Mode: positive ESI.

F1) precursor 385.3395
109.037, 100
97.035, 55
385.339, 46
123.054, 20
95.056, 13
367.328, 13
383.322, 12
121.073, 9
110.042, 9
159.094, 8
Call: Neutral losses: H2O to 367.328. Formula: undetermined. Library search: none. tR 6.9 min.

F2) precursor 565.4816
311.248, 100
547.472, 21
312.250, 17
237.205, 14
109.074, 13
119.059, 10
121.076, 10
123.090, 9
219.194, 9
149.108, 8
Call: Neutral losses: H2O to 547.472. Fragments with one fitting formula: 121.076 C7H9N2+. Formula: undetermined. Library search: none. tR 6.9 min.

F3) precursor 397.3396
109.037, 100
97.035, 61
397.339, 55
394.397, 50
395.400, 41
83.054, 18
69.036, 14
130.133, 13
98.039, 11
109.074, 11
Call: Fragments with one fitting formula: 130.133 C6H16N3+. Formula: undetermined. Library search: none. tR 7.0 min.

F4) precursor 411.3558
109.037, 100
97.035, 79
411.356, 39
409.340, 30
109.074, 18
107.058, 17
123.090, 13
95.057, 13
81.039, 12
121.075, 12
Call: Formula: undetermined. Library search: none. tR 7.0 min.

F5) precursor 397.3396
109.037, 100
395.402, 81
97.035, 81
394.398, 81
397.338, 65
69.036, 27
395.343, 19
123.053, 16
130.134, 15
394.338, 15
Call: Fragments with one fitting formula: 130.134 C6H16N3+. Formula: undetermined. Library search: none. tR 7.0 min.

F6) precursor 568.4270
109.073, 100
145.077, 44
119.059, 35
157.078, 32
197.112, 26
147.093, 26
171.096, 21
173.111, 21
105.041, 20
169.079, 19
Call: Formula: undetermined. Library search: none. tR 7.0 min.

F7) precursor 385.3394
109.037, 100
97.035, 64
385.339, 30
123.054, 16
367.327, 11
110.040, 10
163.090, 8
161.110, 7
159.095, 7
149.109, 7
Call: Neutral losses: H2O to 367.327. Formula: undetermined. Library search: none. tR 7.0 min.

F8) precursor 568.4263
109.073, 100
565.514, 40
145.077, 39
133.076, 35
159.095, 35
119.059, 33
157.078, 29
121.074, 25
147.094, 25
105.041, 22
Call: Fragments with one fitting formula: 133.076 C8H9N2+. Formula: undetermined. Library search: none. tR 7.1 min.

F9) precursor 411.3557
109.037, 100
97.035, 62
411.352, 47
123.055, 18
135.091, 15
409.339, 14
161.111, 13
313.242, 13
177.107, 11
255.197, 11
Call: Fragments with one fitting formula: 123.055 C6H7N2O+. Formula: undetermined. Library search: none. tR 7.1 min.

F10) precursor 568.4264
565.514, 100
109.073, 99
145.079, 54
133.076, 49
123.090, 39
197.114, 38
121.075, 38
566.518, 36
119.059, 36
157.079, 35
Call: Fragments with one fitting formula: 133.076 C8H9N2+. Formula: undetermined. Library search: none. tR 7.1 min.

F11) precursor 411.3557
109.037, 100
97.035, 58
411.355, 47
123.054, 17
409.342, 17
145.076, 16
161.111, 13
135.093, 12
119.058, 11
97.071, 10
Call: Fragments with one fitting formula: 145.076 C9H9N2+. Formula: undetermined. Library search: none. tR 7.1 min.

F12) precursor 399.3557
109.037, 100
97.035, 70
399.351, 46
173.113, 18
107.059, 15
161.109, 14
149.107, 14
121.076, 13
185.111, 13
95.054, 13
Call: Fragments with one fitting formula: 149.107 C9H13N2+, 121.076 C7H9N2+. Formula: undetermined. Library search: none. tR 7.3 min.

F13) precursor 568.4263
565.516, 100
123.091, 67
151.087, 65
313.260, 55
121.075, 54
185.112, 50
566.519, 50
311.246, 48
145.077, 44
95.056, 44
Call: Fragments with one fitting formula: 151.087 C8H11N2O+, 145.077 C9H9N2+. Formula: undetermined. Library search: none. tR 7.3 min.

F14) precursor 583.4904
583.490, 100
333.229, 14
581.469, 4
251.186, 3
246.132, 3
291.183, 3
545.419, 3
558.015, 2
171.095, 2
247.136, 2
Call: Formula: undetermined. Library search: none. tR 7.5 min.

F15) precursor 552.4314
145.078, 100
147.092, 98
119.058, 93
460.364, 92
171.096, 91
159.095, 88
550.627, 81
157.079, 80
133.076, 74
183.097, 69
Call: Fragments with one fitting formula: 133.076 C8H9N2+. Formula: undetermined. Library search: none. tR 7.5 min.

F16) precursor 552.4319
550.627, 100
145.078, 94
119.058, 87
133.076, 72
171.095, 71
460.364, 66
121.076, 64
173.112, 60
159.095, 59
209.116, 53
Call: Fragments with one fitting formula: 133.076 C8H9N2+, 121.076 C7H9N2+. Formula: undetermined. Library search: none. tR 7.5 min.

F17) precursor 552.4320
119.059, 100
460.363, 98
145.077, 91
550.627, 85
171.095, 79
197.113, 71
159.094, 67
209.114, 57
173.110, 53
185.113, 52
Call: Formula: undetermined. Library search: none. tR 7.5 min.

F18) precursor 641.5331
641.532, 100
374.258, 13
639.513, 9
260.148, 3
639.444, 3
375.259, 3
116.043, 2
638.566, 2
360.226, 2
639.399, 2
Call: Reads as inorganic or metal-containing ion. This scan alone may not settle the call. tR 7.6 min.

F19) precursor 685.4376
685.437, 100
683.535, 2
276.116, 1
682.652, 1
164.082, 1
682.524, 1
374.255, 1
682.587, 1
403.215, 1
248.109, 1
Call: Tentative composition C42H63NaO4P+. This ion alone may not settle the call. tR 7.9 min.

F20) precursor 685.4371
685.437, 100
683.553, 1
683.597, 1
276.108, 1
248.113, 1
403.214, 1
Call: Composition C42H63NaO4P+; not identified further. This ion alone may not settle the call. tR 7.9 min.

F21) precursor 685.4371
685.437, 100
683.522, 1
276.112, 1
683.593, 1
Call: Composition C42H63NaO4P+; not identified further. This ion alone may not settle the call. tR 7.9 min.

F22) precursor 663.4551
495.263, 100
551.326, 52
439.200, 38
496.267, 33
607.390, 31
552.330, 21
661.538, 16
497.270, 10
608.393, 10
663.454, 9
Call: Composition C42H64O4P+; not identified further. This scan alone may not settle the call. tR 8.0 min.

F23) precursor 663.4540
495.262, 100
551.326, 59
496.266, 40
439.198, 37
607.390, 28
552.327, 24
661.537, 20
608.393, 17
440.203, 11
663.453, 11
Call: Composition C42H64O4P+; not identified further. This scan alone may not settle the call. tR 8.0 min.

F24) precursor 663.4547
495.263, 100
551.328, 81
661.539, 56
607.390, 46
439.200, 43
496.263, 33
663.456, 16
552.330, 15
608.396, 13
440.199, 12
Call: Composition C42H64O4P+; not identified further. This scan alone may not settle the call. tR 8.1 min.

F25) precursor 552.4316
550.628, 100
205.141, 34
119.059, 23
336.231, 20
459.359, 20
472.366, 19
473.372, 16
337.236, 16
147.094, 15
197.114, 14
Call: Formula: undetermined. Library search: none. tR 8.3 min.

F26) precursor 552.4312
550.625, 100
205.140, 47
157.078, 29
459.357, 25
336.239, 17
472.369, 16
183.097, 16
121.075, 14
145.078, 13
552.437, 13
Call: Formula: undetermined. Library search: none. tR 8.3 min.

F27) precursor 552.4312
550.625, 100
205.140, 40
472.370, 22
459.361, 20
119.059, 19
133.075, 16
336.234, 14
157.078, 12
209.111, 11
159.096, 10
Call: Fragments with one fitting formula: 133.075 C8H9N2+. Formula: undetermined. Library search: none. tR 8.3 min.

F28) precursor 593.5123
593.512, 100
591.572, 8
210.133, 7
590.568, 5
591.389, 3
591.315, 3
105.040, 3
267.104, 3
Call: Reads as inorganic or metal-containing ion. This scan alone may not settle the call. tR 8.7 min.

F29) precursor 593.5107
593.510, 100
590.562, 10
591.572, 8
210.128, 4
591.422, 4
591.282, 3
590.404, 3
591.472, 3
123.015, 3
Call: Reads as inorganic or metal-containing ion. This scan alone may not settle the call. tR 8.8 min.

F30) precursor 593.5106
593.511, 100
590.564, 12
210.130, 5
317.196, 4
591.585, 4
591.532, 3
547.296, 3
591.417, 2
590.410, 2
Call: Reads as inorganic or metal-containing ion. This scan alone may not settle the call. tR 8.8 min.

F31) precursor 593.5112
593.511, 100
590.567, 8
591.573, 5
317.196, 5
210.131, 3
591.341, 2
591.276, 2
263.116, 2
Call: Reads as inorganic or metal-containing ion. This scan alone may not settle the call. tR 8.9 min.

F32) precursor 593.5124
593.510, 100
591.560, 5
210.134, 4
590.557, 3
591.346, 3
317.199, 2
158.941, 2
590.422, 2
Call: Reads as inorganic or metal-containing ion. tR 8.9 min.

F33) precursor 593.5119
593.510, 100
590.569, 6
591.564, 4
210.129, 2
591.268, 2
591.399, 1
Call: Reads as inorganic or metal-containing ion. This scan alone may not settle the call. tR 9.0 min.

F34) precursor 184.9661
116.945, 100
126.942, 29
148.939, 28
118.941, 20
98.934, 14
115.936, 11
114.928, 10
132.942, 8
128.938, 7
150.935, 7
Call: Reads as inorganic or metal-containing ion. tR 9.7 min.

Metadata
Sample origin: Moorena bouillonii
Acquired on: impact HD
Sample: latitude and longitude as deposited: 14.28 S, 170.72 W; setting: American Samoa; material: cyanobacterial biomass; shrimp association: shrimp; extract: dichloromethane-methanol (2:1)
Study: Moorena bouillonii extracts
Keywords: Cyanobacterium, Moorena bouillonii
Accession: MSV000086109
